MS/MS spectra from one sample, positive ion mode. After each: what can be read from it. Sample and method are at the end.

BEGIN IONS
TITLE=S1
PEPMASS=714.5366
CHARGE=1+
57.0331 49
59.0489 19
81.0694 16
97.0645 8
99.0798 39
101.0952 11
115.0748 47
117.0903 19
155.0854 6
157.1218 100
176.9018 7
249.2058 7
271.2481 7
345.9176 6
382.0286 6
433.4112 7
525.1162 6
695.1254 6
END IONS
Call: Tentative composition C36H76NO12+. Confidence 0.57. It comes off at 598 s.
Peaks:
57.0331 C3H5O+
59.0489 C3H7O+
81.0694 C6H9+
97.0645 C6H9O+
99.0798 C6H11O+
101.0952 C6H13O+
115.0748 C6H11O2+
117.0903 C6H13O2+
155.0854 C12H11+
157.1218 C9H17O2+
249.2058 C13H29O4+
Structure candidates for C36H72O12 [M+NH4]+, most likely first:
14% C=CCOCC(C)OCC(C)OCC(C)OCC(C)OCC(C)OCC(C)OCC(C)OCC(C)OCC(C)OCC(C)OCC(C)O (in silico)
86% not listed

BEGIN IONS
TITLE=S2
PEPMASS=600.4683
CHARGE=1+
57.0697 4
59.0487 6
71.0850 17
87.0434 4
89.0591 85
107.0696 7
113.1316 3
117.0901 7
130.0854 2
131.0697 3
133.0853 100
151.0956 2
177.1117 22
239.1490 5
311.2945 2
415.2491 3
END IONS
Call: Likely Polidocanol, CCCCCCCCCCCCOCCOCCOCCOCCOCCOCCOCCOCCOCCO or a close isomer (C30H62O10, [M+NH4]+). Class: Organooxygen compounds. Confidence 0.84. It comes off at 599 s.
Peaks:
57.0697 C4H9+
59.0487 C3H7O+
71.0850 C5H11+
87.0434 C4H7O2+
89.0591 C4H9O2+
107.0696 C4H11O3+
117.0901 C6H13O2+
133.0853 C6H13O3+
177.1117 C8H17O4+
Structure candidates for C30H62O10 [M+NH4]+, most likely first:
84% Polidocanol, CCCCCCCCCCCCOCCOCCOCCOCCOCCOCCOCCOCCOCCO
16% not listed

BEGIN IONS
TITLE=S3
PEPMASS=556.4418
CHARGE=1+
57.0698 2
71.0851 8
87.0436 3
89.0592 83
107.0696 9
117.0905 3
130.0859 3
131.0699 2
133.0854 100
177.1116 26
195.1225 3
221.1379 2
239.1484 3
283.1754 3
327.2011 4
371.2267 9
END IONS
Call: Tentatively Octaethylene glycol monododecyl ether, CCCCCCCCCCCCOCCOCCOCCOCCOCCOCCOCCOCCO or a related isomer (C28H58O9, [M+NH4]+). Class: Organooxygen compounds. Confidence 0.56. It comes off at 601 s.
Peaks:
71.0851 C5H11+
89.0592 C4H9O2+
107.0696 C4H11O3+
133.0854 C6H13O3+
177.1116 C8H17O4+
371.2267 C16H35O9+
Structure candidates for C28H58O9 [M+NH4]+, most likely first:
56% Octaethylene glycol monododecyl ether, CCCCCCCCCCCCOCCOCCOCCOCCOCCOCCOCCOCCO
44% not listed

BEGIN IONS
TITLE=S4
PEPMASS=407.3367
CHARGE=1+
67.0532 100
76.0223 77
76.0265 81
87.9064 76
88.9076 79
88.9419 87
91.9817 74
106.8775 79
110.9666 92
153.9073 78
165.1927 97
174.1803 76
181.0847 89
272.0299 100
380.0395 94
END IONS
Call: Ion formula C22H47O6+; adduct and structure open. This scan alone may not settle the call. It comes off at 603 s.

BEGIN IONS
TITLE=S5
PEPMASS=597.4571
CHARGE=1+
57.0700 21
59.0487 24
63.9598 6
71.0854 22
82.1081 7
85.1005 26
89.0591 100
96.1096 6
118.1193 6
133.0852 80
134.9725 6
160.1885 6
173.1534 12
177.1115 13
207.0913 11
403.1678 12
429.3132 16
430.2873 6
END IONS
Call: Tentatively CCCCCCCCCCCCCOCCOCCOCCOCCOCCOCCOCCOCCOCCO or a related isomer (C31H64O10, [M+H]+). Class: Organooxygen compounds. Confidence 0.51. It comes off at 604 s.
Peaks:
57.0700 C4H9+
59.0487 C3H7O+
71.0854 C5H11+
85.1005 C6H13+
89.0591 C4H9O2+
133.0852 C6H13O3+
173.1534 C10H21O2+
177.1115 C8H17O4+
Structure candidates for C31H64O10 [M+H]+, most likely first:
14% CCCCCCCCCCCCCOCCOCCOCCOCCOCCOCCOCCOCCOCCO
8% CCCCCCCCCCOCC(C)OCC(C)OCC(C)OCCOCCOCCOCCOCCOCCO
78% not listed

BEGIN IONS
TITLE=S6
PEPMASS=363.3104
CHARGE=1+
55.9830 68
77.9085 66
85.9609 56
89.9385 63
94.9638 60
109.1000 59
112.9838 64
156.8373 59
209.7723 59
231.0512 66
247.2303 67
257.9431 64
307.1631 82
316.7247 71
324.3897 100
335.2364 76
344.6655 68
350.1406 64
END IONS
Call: Ion formula C20H43O5+; adduct and structure open. This scan alone may not settle the call. It comes off at 605 s.

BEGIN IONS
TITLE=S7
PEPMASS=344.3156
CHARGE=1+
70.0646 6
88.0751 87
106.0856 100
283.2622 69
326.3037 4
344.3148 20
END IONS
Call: Likely N,N-bis(2-hydroxyethyl)hexadecanamide, CCCCCCCCCCCCCCCC(=O)N(CCO)CCO or a close isomer (C20H41NO3, [M+H]+). Class: Fatty Acyls. Confidence 0.78. It comes off at 607 s.
Peaks:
70.0646 C4H8N+
88.0751 C4H10NO+
106.0856 C4H12NO2+
283.2622 C18H35O2+
326.3037 C20H40NO2+
344.3148 precursor
Structure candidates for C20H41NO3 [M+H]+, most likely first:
78% N,N-bis(2-hydroxyethyl)hexadecanamide, CCCCCCCCCCCCCCCC(=O)N(CCO)CCO
22% not listed

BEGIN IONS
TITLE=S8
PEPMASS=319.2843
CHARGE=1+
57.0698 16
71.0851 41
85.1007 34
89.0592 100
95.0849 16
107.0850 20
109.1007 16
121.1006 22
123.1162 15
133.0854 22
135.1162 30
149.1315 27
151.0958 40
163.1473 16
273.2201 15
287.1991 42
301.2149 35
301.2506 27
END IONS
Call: C18H39O4+; most likely C18H38O4 as [M+H]+. No structure assigned. Confidence 0.77. It comes off at 610 s.
Peaks:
57.0698 C4H9+
71.0851 C5H11+
85.1007 C6H13+
95.0849 C7H11+
107.0850 C8H11+
109.1007 C8H13+
121.1006 C9H13+
123.1162 C9H15+
135.1162 C10H15+
149.1315 C11H17+
151.0958 C6H15O4+
163.1473 C12H19+
Structure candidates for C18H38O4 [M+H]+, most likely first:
14% Triethylene Glycol Monododecyl Ether, CCCCCCCCCCCCOCCOCCOCCO
8% 2-[2-[2-(5-methylundecoxy)ethoxy]ethoxy]ethanol, CCCCCCC(C)CCCCOCCOCCOCCO
78% not listed

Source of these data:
Source given for the study: environmental samples
Instrument: LTQ Orbitrap Elite
Setting: river water (Tijuana River)
Method: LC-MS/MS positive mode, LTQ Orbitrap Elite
Latitude and longitude as deposited: 32.55 N, 117.08 W
Material: seawater or river water
Extract: PPL solid-phase extraction
Site: Tijuana River
Study: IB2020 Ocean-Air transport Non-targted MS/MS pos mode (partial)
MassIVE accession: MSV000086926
